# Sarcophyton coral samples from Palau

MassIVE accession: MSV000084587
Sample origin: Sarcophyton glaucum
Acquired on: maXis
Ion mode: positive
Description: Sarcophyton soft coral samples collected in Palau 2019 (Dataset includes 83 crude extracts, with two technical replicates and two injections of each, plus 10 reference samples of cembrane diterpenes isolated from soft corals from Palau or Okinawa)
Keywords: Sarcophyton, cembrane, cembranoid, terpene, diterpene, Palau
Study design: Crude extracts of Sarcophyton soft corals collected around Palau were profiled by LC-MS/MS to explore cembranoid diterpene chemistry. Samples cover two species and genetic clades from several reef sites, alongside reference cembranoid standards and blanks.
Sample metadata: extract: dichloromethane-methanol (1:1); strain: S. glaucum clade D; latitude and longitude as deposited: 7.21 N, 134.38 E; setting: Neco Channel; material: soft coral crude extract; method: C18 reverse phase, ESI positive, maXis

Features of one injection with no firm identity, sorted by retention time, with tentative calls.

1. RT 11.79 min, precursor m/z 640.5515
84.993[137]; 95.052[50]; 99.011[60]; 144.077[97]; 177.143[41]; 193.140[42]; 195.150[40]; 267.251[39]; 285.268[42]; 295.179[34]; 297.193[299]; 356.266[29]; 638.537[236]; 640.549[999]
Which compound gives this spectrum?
Low-mass fragments fit 144.077 C5H10N3O2+. No confident formula. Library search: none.

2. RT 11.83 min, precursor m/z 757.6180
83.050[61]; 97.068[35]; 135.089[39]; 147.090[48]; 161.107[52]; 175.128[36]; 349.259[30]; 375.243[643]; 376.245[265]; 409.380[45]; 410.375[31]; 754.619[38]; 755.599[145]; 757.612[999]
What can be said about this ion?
Low-mass fragments fit 161.107 C10H13N2+, 83.050 C5H7O+. No confident formula. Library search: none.

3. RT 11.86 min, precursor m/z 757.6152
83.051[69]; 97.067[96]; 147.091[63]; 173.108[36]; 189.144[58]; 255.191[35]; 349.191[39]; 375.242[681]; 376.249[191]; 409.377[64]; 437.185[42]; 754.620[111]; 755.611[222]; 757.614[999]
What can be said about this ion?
Low-mass fragments fit 173.108 C11H13N2+. No confident formula. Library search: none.

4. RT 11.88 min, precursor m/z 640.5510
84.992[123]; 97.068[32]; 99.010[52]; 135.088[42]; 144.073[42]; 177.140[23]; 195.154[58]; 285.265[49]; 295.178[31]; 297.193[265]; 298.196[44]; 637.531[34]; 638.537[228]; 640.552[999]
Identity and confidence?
Ranked ion formulas (unconfirmed): C38H74NO6+ (40% of fragment height). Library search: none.

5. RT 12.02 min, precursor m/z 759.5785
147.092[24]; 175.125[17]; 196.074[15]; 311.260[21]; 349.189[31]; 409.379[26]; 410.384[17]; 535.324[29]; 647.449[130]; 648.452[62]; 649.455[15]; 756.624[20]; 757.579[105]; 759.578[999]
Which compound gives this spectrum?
No confident formula. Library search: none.

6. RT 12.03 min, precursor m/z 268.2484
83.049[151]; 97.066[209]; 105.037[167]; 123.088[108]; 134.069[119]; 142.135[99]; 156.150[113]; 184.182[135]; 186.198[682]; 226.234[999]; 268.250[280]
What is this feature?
Low-mass fragments fit 156.150 C8H18N3+. No confident formula. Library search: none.

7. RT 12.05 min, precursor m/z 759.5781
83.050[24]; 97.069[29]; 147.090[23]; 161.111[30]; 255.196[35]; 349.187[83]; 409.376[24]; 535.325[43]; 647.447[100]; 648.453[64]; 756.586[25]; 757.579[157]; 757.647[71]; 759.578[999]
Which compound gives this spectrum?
No confident formula. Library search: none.

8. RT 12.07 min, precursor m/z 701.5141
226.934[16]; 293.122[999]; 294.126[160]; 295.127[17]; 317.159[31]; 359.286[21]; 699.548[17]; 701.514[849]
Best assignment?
Ranked ion formulas (unconfirmed): C39H74O8P+ (82% of fragment height); C38H73N2O7S+ (88% of fragment height). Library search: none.

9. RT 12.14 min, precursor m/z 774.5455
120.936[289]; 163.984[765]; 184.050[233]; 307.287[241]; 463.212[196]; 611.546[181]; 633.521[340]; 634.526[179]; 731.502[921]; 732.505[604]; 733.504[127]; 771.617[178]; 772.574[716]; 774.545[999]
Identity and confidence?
Ion formula probably C43H78NNaO7P+. This ion alone may not settle the call.

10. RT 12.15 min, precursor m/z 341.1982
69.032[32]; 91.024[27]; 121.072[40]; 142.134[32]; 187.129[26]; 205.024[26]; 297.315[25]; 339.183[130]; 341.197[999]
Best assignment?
Ranked ion formulas (unconfirmed): C19H25N4O2+ (59% of fragment height). If right, neutral C19H24N4O2, [M+H]+. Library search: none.

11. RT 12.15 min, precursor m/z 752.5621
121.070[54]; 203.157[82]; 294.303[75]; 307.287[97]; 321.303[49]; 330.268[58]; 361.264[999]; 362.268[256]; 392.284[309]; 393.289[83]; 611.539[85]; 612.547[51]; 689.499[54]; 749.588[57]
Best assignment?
Ion formula C43H79NO7P+; adduct and structure open. A better scan would help confirm this.

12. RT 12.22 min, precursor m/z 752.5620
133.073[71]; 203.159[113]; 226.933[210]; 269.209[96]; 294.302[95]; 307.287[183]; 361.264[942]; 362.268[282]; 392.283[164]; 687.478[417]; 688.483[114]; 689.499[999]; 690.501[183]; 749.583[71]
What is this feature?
Ion formula C43H79NO7P+; adduct and structure open. A better scan would help confirm this.

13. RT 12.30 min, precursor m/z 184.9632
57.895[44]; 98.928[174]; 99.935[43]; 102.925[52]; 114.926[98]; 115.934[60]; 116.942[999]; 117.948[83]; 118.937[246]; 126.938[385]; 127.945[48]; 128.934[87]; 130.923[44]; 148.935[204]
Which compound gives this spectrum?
Likely inorganic or metal-containing ion. (p = 0.80)

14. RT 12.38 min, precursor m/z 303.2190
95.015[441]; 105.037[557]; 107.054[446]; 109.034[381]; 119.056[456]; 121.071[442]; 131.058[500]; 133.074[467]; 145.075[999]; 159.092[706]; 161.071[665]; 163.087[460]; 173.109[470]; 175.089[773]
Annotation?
No confident formula. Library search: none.
